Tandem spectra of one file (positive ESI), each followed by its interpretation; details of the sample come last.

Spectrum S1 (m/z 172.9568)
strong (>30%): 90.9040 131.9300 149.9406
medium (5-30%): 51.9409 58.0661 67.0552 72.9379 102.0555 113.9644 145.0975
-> Likely inorganic or metal-containing ion. Confidence 0.80. Elutes at 16.7 min.

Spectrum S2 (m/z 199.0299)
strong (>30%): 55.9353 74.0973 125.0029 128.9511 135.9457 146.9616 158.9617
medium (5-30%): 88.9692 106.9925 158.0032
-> Likely inorganic or metal-containing ion. Confidence 0.80. Elutes at 16.6 min.

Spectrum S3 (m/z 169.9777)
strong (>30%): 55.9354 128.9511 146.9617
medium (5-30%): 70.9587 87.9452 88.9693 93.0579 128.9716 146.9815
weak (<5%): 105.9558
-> Likely inorganic or metal-containing ion. Confidence 0.80. Elutes at 16.6 min.

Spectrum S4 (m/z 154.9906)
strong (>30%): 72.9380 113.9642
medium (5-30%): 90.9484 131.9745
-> Likely inorganic or metal-containing ion. Confidence 0.80. Elutes at 16.7 min.

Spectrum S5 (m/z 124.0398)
strong (>30%): 112.0399 124.0397 [C6H6NO2+ precursor]
medium (5-30%): 96.0451 [C5H6NO+]
weak (<5%): 74.0835
-> Likely formula C6H5NO2 ([M+H]+, ion C6H6NO2+). A better scan would help confirm this. Confidence 0.81. Elutes at 16.6 min.
Chance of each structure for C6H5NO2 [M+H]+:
- 4-oxo-3H-pyridine-2-carbaldehyde, O=CC1=NC=CC(=O)C1 5%
- Isonicotinic acid, O=C(O)c1ccncc1 4%
- 5-hydroxypyridine-2-carbaldehyde, O=Cc1ccc(O)cn1 3%
- something else 88%

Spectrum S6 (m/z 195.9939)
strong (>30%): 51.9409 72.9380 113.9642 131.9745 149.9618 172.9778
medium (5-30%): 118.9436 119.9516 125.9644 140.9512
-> Likely inorganic or metal-containing ion. Confidence 0.80. Elutes at 16.7 min.

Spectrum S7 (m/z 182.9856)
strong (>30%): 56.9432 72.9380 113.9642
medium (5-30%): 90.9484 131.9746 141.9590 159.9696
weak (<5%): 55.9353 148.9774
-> Likely inorganic or metal-containing ion. Confidence 0.80. Elutes at 16.7 min.

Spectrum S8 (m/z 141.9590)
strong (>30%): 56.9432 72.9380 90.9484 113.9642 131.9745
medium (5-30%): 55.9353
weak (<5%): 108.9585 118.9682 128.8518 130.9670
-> Likely inorganic or metal-containing ion. Confidence 0.80. Elutes at 16.7 min.

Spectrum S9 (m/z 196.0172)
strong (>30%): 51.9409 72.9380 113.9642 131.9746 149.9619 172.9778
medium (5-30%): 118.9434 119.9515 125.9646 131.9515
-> Likely inorganic or metal-containing ion. Confidence 0.80. Elutes at 16.7 min.

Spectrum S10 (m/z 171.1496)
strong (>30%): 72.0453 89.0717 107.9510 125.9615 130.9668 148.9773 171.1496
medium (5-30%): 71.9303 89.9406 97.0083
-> Best ion formula, uncertain: C9H19N2O+. Much of the strong signal is not assigned to this ion. Elutes at 16.6 min.

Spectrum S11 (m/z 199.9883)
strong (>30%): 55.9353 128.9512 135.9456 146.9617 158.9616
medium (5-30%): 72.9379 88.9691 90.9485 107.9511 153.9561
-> Likely inorganic or metal-containing ion. Confidence 0.80. Elutes at 16.6 min.

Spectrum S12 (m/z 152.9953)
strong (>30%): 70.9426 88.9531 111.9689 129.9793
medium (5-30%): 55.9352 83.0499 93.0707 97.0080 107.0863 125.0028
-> Unassigned. Elutes at 16.7 min.

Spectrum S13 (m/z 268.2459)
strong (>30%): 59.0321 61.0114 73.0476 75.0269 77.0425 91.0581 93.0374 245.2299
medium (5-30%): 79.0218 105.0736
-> Not annotated. Elutes at 16.7 min.

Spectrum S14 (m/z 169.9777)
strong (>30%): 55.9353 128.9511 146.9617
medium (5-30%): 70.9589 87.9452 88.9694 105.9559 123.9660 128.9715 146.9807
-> Likely inorganic or metal-containing ion. Confidence 0.80. Elutes at 16.7 min.

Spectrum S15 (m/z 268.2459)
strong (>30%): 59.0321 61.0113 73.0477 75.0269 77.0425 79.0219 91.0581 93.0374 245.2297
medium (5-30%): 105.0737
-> Not annotated. Elutes at 16.6 min.

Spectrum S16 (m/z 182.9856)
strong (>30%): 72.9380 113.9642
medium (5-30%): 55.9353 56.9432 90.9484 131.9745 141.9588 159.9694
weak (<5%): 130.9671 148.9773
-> Likely inorganic or metal-containing ion. Confidence 0.80. Elutes at 16.6 min.

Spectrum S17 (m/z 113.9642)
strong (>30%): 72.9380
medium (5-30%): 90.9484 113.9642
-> Probably not a sample metabolite as such: iron adduct ion, FeC2H4NO+. A better scan would help confirm this. Confidence 0.95. Elutes at 16.7 min.

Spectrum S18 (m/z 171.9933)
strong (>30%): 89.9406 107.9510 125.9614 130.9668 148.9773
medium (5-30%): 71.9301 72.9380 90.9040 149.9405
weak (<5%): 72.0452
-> Likely inorganic or metal-containing ion. Confidence 0.80. Elutes at 16.7 min.

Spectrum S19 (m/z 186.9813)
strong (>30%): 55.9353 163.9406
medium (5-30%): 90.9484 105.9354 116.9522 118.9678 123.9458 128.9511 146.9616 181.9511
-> Likely inorganic or metal-containing ion. Confidence 0.80. Elutes at 16.7 min.

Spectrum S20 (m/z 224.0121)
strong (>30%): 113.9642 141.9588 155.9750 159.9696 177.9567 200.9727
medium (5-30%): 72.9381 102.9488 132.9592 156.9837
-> Likely inorganic or metal-containing ion. Confidence 0.80. Elutes at 16.7 min.

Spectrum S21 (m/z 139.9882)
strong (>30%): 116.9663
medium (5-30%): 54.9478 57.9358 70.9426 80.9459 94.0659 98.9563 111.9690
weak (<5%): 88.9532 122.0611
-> Likely inorganic or metal-containing ion. Confidence 0.80. Elutes at 16.7 min.

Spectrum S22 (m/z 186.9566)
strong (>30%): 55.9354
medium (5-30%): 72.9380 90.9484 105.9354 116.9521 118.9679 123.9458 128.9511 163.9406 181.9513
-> Likely inorganic or metal-containing ion. Confidence 0.80. Elutes at 16.7 min.

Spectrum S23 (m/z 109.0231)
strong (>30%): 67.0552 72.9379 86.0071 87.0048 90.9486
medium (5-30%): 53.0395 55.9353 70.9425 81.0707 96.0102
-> Unknown. Elutes at 16.7 min.

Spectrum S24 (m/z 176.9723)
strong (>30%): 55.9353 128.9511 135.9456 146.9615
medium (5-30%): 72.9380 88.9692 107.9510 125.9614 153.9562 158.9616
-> Likely inorganic or metal-containing ion. Confidence 0.80. Elutes at 16.7 min.

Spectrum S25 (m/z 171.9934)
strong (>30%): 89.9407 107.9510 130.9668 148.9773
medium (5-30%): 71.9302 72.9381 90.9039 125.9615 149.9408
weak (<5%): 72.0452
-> Likely inorganic or metal-containing ion. Confidence 0.80. Elutes at 16.6 min.

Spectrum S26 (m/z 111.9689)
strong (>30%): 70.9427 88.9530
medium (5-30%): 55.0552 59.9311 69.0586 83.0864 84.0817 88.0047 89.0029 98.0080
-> Likely inorganic or metal-containing ion. A better scan would help confirm this. Confidence 0.73. Elutes at 16.6 min.

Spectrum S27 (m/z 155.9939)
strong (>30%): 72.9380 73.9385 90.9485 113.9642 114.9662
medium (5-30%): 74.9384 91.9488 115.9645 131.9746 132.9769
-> Likely inorganic or metal-containing ion. Confidence 0.80. Elutes at 16.7 min.

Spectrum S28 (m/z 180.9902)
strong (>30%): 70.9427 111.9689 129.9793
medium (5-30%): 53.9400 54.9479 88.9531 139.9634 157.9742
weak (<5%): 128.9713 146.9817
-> Likely inorganic or metal-containing ion. Confidence 0.80. Elutes at 16.7 min.

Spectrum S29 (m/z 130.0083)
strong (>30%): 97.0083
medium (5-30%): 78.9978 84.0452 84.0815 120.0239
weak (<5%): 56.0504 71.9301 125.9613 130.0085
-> Probably not a sample metabolite as such: aluminium adduct ion, AlC3H5NO3+. Confidence 0.52. Elutes at 16.6 min.

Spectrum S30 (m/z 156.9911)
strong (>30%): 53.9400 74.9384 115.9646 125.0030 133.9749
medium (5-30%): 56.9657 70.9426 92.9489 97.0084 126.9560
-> Likely inorganic or metal-containing ion. Confidence 0.80. Elutes at 16.6 min.

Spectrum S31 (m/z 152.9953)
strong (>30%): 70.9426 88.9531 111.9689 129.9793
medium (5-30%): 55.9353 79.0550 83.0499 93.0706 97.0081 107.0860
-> No confident match or formula. Elutes at 16.6 min.

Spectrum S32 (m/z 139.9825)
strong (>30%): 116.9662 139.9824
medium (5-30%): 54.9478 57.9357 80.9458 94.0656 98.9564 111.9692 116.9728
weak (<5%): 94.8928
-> Likely inorganic or metal-containing ion. Confidence 0.80. Elutes at 16.7 min.

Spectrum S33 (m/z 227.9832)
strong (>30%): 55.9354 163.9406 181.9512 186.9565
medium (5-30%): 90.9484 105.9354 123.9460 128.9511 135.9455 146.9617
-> Likely inorganic or metal-containing ion. Confidence 0.80. Elutes at 16.7 min.

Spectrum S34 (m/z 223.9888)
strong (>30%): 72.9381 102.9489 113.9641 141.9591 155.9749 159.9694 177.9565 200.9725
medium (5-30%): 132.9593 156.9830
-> Likely inorganic or metal-containing ion. Confidence 0.80. Elutes at 16.7 min.

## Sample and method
Organism: Mus musculus domesticus
Acquired on: Q Exactive
Material: serum
Data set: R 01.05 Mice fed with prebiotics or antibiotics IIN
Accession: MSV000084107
